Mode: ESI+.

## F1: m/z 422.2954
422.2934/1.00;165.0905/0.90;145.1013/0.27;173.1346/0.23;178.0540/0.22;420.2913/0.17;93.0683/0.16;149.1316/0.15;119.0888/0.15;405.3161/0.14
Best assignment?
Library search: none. No confident formula. Fragments with one fitting formula: 149.1316 C11H17+, 145.1013 C11H13+. RT = 454 s

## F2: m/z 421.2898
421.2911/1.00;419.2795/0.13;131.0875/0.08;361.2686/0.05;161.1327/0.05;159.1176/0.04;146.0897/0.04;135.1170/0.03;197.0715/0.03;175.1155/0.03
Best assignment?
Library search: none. No confident formula. Fragments with one fitting formula: 161.1327 C12H17+, 135.1170 C10H15+. RT = 455 s

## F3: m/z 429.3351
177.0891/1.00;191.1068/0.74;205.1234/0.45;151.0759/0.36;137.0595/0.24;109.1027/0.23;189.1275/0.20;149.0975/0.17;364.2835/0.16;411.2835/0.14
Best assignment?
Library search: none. No confident formula. RT = 475 s

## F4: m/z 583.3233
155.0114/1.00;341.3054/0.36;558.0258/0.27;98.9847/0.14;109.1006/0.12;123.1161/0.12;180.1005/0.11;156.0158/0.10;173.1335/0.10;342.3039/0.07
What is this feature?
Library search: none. No confident formula. Fragments with one fitting formula: 123.1161 C9H15+, 109.1006 C8H13+. RT = 496 s

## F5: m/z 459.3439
149.0954/1.00 (C10H13O+);165.0889/0.39;429.3850/0.16;457.3268/0.13;421.2842/0.11;150.0983/0.10;96.0904/0.09;151.0762/0.08;109.1007/0.07 (C8H13+);213.1639/0.07 (C16H21+)
What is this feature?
Tentative composition C29H47O4+. RT = 497 s

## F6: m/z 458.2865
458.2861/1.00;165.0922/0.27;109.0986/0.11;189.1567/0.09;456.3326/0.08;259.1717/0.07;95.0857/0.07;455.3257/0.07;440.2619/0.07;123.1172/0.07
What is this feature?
Tentative composition C25H41NNaO5+. Another ion of the same compound would help confirm this. RT = 541 s

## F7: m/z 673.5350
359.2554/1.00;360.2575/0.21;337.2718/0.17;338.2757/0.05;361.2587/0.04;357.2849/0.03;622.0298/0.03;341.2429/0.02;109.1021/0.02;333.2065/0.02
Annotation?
Tentative composition C42H73O6+. Another ion of the same compound would help confirm this. RT = 555 s

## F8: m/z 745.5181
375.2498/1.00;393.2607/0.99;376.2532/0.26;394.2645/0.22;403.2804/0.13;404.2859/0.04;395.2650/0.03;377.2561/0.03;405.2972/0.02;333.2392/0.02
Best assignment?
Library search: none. No confident formula. RT = 621 s

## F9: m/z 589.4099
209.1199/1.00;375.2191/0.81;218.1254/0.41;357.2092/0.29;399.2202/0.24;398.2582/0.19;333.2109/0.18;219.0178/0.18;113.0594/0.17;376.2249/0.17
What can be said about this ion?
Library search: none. No confident formula. Fragments with one fitting formula: 113.0594 C6H9O2+. RT = 641 s

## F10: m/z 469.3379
188.0705/1.00 (C11H10NO2+);159.0919/0.29 (C10H11N2+);146.0604/0.12 (C9H8NO+);205.0957/0.09;170.0602/0.06 (C11H8NO+);144.0725/0.06;189.1678/0.06;163.0719/0.06;207.0961/0.05;143.0686/0.05
Which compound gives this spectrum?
A weak lead: FA 18:1 amide of tryptophan, C29H44N2O3, [M+H]+. This scan alone may not settle the call. RT = 679 s

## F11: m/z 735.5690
381.2974/1.00 (C21H42NaO4+);377.2657/0.40 (C21H38NaO4+);378.2702/0.10;376.3189/0.04;306.2802/0.03;184.0716/0.03;403.2794/0.02;382.3022/0.02;379.2784/0.02;335.2571/0.02
What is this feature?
Tentative composition C42H80NaO8+. This scan alone may not settle the call. RT = 693 s

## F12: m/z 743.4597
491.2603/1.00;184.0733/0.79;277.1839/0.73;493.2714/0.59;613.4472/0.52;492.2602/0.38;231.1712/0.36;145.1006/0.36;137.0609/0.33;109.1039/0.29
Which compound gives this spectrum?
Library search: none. No confident formula. Fragments with one fitting formula: 145.1006 C11H13+. RT = 791 s

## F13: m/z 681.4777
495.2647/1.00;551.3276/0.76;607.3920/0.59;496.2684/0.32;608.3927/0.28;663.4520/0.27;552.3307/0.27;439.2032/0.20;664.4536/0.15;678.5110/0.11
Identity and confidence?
Likely Tris(2,4-di-tert-butylphenyl)phosphate, CC(C)(C)c1ccc(OP(=O)(Oc2ccc(C(C)(C)C)cc2C(C)(C)C)Oc2ccc(C(C)(C)C)cc2C(C)(C)C)c(C(C)(C)C)c1 (C42H63O4P, [M+NH4]+). The selected precursor is its M+1 isotope peak. RT = 920 s

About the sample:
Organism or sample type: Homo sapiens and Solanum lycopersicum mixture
MS platform: maXis
Sample: material: mixture of human serum (NIST SRM 1950), human fecal extracts and tomato seedling extract; serum percent: 0; extract: 70/30 methanol/water, SPE Oasis HLB
Dataset: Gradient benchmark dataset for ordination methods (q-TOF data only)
